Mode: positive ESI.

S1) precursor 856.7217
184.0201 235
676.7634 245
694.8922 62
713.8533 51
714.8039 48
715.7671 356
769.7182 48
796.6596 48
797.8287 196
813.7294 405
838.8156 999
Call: Tentative composition C50H98NO9+. A better scan would help confirm this. Much of the strong signal is not assigned to this ion. tR 64.4 min.

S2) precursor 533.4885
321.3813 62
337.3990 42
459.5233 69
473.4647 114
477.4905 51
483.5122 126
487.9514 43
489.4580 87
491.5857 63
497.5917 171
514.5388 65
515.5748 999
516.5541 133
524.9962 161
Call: Tentative composition C33H66NaO3+. This ion alone may not settle the call. tR 64.8 min.

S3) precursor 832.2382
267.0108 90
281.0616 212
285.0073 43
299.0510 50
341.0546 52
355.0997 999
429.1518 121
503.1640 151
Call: Likely siloxane background ion. A better scan would help confirm this. tR 65.1 min.

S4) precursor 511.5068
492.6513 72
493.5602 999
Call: Likely inorganic or metal-containing ion. tR 64.8 min.

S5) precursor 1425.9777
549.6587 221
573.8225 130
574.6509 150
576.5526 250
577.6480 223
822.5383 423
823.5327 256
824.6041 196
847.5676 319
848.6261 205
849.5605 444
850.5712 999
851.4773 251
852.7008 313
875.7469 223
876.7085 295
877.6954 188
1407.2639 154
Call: Tentative composition C79H143O17P2+. This ion alone may not settle the call. Much of the strong signal is not assigned to this ion. tR 64.9 min.

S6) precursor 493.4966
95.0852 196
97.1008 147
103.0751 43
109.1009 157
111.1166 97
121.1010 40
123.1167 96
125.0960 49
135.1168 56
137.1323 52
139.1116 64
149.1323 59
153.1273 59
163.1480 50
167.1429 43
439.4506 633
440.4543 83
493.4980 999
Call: Tentative composition C33H65O2+. A better scan would help confirm this. tR 64.8 min.
Peaks: 95.0852 C7H11+ | 97.1008 C7H13+ | 103.0751 C5H11O2+ | 109.1009 C8H13+ | 111.1166 C8H15+ | 121.1010 C9H13+ | 123.1167 C9H15+ | 125.0960 C8H13O+ | 135.1168 C10H15+ | 137.1323 C10H17+ | 139.1116 C9H15O+ | 149.1323 C11H17+ | 153.1273 C10H17O+ | 163.1480 C12H19+ | 167.1429 C11H19O+ | 439.4506 C29H59O2+ loss of C4H6 | 493.4980 C33H65O2+ precursor

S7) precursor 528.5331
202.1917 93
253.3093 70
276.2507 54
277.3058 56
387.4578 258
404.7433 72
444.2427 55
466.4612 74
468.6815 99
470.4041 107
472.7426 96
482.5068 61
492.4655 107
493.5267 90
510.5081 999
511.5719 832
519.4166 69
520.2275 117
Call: Tentative composition C33H70NO3+. A better scan would help confirm this. Much of the strong signal is not assigned to this ion. tR 64.8 min.

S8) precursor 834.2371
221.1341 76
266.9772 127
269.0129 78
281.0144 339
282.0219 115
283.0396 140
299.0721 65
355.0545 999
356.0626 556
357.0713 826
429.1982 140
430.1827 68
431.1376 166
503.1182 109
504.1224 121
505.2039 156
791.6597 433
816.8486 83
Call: Likely siloxane background ion. A better scan would help confirm this. tR 65.1 min.

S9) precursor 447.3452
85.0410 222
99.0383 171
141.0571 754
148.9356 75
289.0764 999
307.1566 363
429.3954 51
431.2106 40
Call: Tentative composition C28H47O4+. A better scan would help confirm this. Much of the strong signal is not assigned to this ion. tR 64.9 min.

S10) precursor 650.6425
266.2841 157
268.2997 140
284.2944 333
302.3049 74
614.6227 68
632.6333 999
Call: A weak lead: Cer 42:1;O2, C42H83NO3, [M+H]+. tR 64.3 min.
Peaks: 266.2841 C18H36N+ | 268.2997 C18H38N+ | 284.2944 C18H38NO+ | 302.3049 C18H40NO2+ | 614.6227 C42H80NO+ loss of 2 H2O | 632.6333 C42H82NO2+ loss of H2O

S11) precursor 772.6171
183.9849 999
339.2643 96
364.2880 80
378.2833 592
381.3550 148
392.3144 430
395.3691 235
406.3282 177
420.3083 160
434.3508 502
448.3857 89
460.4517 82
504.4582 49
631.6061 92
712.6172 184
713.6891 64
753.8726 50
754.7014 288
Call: Tentative composition C44H87NO7P+. A better scan would help confirm this. tR 64.3 min.

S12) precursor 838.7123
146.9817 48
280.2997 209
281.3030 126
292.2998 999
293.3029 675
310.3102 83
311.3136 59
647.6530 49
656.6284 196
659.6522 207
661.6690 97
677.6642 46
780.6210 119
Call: A weak lead: HexCer 44:2;O2, C50H95NO8, [M+H]+. tR 64.4 min.
Peaks: 280.2997 C19H38N+ | 292.2998 C20H38N+ | 310.3102 C20H40NO+

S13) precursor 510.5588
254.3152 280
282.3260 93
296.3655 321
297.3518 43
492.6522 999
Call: Tentative composition C34H72NO+. A better scan would help confirm this. tR 65.1 min.

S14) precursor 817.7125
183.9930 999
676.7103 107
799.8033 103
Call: Tentative composition C47H98N2O6P+. A better scan would help confirm this. tR 65.2 min.

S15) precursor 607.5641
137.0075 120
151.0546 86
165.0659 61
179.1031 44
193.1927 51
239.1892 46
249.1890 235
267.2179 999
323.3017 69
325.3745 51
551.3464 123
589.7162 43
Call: Composition C39H75O4+; not identified further. A better scan would help confirm this. tR 65.1 min.

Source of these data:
Species: Homo sapiens
MS platform: LTQ Orbitrap Velos
Sample metadata: material: Calu-3 2B4 cells; time: 3 hours; treatment: icMERS-CoV infection; method: lipidomics, positive mode
Title: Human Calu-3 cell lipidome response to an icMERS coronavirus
